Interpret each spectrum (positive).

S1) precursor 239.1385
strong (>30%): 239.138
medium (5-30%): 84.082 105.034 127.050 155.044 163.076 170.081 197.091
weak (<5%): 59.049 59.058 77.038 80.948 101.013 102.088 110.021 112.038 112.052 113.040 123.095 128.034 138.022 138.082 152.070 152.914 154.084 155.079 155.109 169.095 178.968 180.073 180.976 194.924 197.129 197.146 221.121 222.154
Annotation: Ion formula probably C12H19N2O3+. Retention 0.1 min.

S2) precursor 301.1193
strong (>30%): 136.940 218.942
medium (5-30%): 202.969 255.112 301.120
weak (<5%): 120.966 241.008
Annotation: Ion formula probably C16H17N2O4+. A better scan would help confirm this. Much of the strong signal is not assigned to this ion. Retention 0.3 min.

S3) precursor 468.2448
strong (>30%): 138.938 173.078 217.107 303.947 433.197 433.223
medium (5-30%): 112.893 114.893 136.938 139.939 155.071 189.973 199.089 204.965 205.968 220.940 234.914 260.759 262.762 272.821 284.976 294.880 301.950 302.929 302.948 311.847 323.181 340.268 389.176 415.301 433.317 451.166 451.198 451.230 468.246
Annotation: Ion formula probably C20H38NO11+. A better scan would help confirm this. Retention 0.4 min.

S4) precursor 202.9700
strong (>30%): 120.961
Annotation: Likely salt cluster ion: C2H6O6PNa2+. Retention 0.4 min.

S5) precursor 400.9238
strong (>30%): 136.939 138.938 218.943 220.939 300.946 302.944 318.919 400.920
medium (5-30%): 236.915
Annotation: Reads as inorganic or metal-containing ion. Retention 0.4 min.

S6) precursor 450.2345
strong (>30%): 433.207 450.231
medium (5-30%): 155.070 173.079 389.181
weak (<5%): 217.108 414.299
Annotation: Likely 1,4,7,14,17,20-hexaoxacyclohexacosane-8,13,21,26-tetrone, O=C1CCCCC(=O)OCCOCCOC(=O)CCCCC(=O)OCCOCCO1 (C20H32O10, [M+NH4]+). Retention 0.4 min.
Possible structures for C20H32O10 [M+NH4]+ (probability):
  1,4,7,14,17,20-hexaoxacyclohexacosane-8,13,21,26-tetrone, O=C1CCCCC(=O)OCCOCCOC(=O)CCCCC(=O)OCCOCCO1, p=74%
  other, p=26%
Peak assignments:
  155.070: C8H11O3+
  173.079: C8H13O4+
  389.181: C18H29O9+ loss of C2H7NO
  433.207: C20H33O10+ loss of NH3
  450.231: C20H36NO10+ (precursor)

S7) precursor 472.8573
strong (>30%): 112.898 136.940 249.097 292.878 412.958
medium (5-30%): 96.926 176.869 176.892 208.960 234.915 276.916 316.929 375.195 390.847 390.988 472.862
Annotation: Reads as inorganic or metal-containing ion. Retention 0.4 min.

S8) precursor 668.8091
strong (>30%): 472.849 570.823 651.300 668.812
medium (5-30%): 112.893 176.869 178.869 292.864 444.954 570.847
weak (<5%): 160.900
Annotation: Reads as inorganic or metal-containing ion. Retention 0.5 min.

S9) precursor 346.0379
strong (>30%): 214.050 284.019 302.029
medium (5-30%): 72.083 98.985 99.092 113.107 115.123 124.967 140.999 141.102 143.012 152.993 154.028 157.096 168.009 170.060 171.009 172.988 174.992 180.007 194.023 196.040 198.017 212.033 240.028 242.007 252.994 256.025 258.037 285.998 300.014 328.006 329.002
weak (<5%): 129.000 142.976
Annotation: Low-mass fragments fit 115.123 C6H15N2+, 113.107 C6H13N2+, 99.092 C5H11N2+. Formula: undetermined. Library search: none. Retention 0.5 min.

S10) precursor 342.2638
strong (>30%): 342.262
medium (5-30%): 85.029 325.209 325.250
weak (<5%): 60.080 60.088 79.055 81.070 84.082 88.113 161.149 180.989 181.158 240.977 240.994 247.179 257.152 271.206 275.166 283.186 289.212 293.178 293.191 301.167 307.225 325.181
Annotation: Ion formula probably C19H36NO4+. Retention 0.6 min.

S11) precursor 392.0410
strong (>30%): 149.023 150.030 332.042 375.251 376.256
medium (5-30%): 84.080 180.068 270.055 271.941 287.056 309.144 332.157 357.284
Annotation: Formula: undetermined. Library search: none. Retention 0.6 min.

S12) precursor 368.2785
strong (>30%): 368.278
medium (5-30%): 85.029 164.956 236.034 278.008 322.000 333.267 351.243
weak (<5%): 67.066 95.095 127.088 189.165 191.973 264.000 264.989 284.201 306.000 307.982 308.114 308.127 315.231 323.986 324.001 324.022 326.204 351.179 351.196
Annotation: Ion formula probably C21H38NO4+. A better scan would help confirm this. Retention 0.7 min.

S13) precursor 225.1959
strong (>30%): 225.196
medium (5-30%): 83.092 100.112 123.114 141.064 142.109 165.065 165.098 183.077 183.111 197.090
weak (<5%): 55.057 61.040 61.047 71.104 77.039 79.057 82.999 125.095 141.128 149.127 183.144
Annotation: Ion formula probably C13H25N2O+. Retention 0.7 min.

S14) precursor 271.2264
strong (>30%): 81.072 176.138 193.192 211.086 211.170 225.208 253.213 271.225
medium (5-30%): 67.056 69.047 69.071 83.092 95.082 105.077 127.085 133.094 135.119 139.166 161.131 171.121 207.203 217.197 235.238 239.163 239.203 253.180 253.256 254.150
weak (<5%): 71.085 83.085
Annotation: Ion formula probably C16H31O3+. Retention 0.7 min.

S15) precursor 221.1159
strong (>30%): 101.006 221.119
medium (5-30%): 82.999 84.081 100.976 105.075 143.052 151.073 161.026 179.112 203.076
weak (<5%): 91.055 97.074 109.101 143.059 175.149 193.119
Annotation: Low-mass fragments fit 109.101 C8H13+, 91.055 C7H7+, 84.081 C5H10N+. Commonly read as 84.081 (lysine or pipecolate immonium), though other structures fit. Formula: undetermined. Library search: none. Retention 0.8 min.

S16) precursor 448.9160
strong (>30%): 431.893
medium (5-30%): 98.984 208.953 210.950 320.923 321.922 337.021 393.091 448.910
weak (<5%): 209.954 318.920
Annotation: Reads as inorganic or metal-containing ion. Retention 0.8 min.

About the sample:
Species: Homo sapiens
Material: plasma
Data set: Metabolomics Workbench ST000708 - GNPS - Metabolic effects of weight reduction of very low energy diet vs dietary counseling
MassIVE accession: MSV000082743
